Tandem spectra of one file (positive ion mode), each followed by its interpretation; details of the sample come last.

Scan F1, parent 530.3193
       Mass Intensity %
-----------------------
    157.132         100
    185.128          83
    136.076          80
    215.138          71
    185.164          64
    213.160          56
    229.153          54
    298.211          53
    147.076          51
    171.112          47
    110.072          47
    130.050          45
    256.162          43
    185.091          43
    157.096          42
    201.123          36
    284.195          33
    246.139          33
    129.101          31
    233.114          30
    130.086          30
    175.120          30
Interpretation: Small ions: 130.050 C5H8NO3+. No formula scored well. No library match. Retention time: 3.5 min.

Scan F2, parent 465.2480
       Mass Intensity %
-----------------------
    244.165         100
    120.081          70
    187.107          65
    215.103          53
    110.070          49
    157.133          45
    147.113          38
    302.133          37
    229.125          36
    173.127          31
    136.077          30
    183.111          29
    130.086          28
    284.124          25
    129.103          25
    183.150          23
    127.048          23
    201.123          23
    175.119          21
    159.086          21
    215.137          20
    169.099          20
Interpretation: No formula scored well. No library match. Retention time: 3.5 min.

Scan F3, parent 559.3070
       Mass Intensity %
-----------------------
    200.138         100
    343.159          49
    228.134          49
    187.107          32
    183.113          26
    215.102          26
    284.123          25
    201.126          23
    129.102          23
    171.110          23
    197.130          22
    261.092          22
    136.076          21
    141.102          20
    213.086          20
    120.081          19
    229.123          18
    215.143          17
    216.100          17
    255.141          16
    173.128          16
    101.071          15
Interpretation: Small ions: 101.071 C4H9N2O+. No formula scored well. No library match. Retention time: 3.6 min.

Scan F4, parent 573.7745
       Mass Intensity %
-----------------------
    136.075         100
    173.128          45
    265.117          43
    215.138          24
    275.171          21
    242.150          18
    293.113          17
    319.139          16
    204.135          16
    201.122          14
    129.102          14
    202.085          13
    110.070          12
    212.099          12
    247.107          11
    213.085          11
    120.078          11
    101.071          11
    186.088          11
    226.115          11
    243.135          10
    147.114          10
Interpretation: Small ions: 101.071 C4H9N2O+. No formula scored well. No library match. Retention time: 3.6 min.

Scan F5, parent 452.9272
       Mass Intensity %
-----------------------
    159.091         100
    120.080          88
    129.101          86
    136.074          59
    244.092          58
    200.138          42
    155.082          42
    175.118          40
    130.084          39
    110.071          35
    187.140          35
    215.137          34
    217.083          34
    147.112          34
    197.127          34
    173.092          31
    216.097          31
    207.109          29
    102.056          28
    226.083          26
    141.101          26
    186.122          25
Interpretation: Small ions: 102.056 C4H8NO2+. No formula scored well. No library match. Retention time: 3.6 min.

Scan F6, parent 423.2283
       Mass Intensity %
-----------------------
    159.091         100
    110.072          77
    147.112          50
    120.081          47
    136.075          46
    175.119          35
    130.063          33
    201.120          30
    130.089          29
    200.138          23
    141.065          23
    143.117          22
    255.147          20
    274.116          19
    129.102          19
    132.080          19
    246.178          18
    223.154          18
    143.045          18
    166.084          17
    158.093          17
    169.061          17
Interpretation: Small ions: 147.112 C6H15N2O2+. No formula scored well. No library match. Retention time: 3.7 min.

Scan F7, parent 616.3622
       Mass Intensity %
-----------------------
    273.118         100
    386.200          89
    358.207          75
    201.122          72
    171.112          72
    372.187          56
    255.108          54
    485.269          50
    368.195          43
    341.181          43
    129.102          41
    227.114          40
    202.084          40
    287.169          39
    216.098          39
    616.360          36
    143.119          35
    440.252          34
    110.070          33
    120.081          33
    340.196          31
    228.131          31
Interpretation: Small ions: 143.119 C7H15N2O+. No formula scored well. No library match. Retention time: 3.7 min.

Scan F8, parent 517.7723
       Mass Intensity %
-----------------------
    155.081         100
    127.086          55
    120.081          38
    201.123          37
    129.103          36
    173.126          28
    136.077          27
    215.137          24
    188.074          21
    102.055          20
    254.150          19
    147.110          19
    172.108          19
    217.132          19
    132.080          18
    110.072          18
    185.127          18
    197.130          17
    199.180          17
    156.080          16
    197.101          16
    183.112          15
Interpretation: Small ions: 102.055 C4H8NO2+. No formula scored well. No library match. Retention time: 3.7 min.

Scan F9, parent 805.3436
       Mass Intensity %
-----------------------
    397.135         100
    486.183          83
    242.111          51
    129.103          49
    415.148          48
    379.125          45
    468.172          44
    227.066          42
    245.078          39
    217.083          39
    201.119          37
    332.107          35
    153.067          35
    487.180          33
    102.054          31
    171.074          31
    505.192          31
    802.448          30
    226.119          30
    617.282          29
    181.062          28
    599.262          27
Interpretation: Small ions: 102.054 C4H8NO2+. No formula scored well. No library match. Retention time: 3.8 min.

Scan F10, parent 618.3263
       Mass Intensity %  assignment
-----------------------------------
    540.007         100
    244.166          77 C11H22N3O3+
    185.127          63
    157.134          63 C8H17N2O+
    173.127          59
    558.016          39
    136.075          32  C8H10NO+
    344.142          31 C14H22N3O7+
    346.124          30
    201.123          28 C9H17N2O3+
    475.992          27
    477.986          26
    200.138          25
    245.078          25
    268.166          25 C13H22N3O3+
    328.111          23
    147.112          22
    183.111          22
    129.102          20
    415.974          20
    455.986          19
    228.133          18
Interpretation: Ion formula probably C29H44N7O8+. This ion alone may not settle the call. Retention time: 3.8 min.

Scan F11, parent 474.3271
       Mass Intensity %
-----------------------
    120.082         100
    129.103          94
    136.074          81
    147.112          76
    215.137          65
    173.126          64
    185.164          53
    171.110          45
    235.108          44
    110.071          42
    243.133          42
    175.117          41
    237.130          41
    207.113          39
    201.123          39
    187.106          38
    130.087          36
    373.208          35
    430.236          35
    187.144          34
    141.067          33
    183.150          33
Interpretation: Small ions: 147.112 C6H15N2O2+, 130.087 C6H12NO2+. No formula scored well. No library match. Retention time: 3.8 min.

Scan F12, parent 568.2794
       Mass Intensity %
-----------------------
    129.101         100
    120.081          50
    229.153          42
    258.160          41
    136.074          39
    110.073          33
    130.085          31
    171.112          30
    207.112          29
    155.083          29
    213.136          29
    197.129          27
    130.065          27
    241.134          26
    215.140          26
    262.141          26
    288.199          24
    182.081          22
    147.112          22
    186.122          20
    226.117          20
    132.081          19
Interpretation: Small ions: 132.081 C9H10N+, 130.065 C9H8N+. Possible markers: 130.065 (indole methylene). No formula scored well. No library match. Retention time: 3.9 min.

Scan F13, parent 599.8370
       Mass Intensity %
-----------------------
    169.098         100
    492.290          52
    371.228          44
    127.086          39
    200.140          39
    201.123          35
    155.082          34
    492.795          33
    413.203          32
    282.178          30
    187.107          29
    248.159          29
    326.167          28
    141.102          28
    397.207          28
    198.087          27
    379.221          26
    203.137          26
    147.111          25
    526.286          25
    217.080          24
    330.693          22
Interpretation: Small ions: 147.111 C6H15N2O2+. No formula scored well. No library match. Retention time: 3.9 min.

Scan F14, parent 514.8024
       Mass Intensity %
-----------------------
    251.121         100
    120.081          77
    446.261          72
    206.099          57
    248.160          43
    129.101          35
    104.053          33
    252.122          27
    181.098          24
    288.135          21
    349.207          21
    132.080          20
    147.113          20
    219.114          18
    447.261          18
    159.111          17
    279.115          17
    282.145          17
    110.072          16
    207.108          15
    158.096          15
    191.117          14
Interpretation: No formula scored well. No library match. Retention time: 3.9 min.

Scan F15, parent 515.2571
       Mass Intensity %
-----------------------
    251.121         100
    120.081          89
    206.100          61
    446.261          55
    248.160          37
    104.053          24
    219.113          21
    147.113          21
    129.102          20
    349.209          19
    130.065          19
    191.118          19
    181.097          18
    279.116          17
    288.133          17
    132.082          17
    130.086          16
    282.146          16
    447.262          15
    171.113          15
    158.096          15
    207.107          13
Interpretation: Small ions: 132.082 C9H10N+. No formula scored well. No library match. Retention time: 4.0 min.

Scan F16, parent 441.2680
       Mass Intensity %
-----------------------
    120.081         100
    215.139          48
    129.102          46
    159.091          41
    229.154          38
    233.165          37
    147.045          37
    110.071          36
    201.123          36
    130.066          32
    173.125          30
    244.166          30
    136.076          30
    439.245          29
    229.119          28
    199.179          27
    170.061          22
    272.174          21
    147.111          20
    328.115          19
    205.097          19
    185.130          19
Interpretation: No formula scored well. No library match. Retention time: 4.0 min.

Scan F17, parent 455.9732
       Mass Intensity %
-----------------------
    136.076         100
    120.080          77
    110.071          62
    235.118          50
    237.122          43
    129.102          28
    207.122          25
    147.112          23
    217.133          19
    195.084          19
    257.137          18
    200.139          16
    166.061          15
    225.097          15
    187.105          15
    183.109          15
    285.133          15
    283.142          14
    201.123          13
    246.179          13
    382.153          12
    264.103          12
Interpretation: No formula scored well. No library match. Retention time: 4.1 min.

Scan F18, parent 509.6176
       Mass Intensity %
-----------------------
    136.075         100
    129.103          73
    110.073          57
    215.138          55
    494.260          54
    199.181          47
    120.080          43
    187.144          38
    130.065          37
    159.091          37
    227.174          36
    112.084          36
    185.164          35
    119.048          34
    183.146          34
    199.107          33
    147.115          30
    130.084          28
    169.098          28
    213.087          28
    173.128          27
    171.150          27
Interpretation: Small ions: 130.065 C9H8N+. Possible markers: 130.065 (indole methylene). No formula scored well. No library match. Retention time: 4.1 min.

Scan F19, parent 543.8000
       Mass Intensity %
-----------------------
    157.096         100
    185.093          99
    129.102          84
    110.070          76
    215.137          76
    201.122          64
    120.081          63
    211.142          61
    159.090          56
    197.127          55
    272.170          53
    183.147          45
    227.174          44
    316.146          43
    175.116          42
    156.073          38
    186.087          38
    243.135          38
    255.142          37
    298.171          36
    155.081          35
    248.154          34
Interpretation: No formula scored well. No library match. Retention time: 4.2 min.

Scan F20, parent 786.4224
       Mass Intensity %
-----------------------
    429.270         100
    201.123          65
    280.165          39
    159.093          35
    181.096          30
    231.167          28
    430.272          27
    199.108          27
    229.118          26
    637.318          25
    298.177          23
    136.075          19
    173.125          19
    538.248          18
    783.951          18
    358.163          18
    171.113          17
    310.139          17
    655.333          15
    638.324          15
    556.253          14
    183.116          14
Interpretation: No formula scored well. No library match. Retention time: 4.3 min.

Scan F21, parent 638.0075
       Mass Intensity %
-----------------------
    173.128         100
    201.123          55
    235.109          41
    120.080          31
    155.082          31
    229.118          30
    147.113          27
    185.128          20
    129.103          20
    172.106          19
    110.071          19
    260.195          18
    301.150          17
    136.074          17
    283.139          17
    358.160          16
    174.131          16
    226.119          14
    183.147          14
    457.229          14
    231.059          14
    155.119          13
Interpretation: Small ions: 155.119 C8H15N2O+. No formula scored well. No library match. Retention time: 4.3 min.

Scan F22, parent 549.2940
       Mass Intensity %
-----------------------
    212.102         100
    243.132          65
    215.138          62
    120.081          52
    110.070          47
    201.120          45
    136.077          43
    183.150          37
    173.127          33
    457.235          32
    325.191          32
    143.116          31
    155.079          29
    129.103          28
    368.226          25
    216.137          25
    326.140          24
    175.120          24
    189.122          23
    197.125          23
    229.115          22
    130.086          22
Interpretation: No formula scored well. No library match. Retention time: 4.3 min.

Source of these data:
Sample origin: Mus musculus
MS platform: maXis
Preparation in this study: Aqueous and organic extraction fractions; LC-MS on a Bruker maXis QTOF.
Extract: aqueous
Dataset: Mouse dataset
